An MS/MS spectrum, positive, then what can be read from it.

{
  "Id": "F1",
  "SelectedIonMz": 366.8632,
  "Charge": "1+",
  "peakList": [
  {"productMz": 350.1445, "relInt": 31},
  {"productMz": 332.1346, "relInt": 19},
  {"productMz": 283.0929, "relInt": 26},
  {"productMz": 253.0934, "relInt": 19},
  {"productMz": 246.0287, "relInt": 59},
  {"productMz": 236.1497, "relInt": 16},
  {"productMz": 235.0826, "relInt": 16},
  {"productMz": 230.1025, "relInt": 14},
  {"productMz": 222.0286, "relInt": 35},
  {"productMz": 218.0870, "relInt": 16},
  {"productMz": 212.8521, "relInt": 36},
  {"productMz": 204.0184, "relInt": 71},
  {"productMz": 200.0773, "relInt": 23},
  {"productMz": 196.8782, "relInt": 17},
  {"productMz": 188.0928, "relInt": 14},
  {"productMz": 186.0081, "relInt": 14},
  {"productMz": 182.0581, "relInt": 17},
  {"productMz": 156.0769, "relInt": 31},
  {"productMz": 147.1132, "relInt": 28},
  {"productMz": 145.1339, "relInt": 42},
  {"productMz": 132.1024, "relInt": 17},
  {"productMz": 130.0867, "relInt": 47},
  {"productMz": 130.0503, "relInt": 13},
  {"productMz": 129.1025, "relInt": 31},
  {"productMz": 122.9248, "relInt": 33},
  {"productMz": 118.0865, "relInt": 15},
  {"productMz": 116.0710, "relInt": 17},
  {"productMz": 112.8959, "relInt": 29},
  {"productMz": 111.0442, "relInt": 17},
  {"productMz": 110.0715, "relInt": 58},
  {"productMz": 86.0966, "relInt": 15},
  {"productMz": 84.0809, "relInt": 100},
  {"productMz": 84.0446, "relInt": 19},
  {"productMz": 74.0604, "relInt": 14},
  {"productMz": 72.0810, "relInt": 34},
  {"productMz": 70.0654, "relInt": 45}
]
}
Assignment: Reads as inorganic or metal-containing ion. A better scan would help confirm this. Confidence 0.78. It comes off at 0.2 min.

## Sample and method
Source: Homo sapiens
Mass spectrometer: Q Exactive
Preparation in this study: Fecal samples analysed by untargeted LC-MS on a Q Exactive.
Clinical group: inflammatory bowel disease
Material: feces
Project: IBD Stool Samples Metabolomics
Keywords: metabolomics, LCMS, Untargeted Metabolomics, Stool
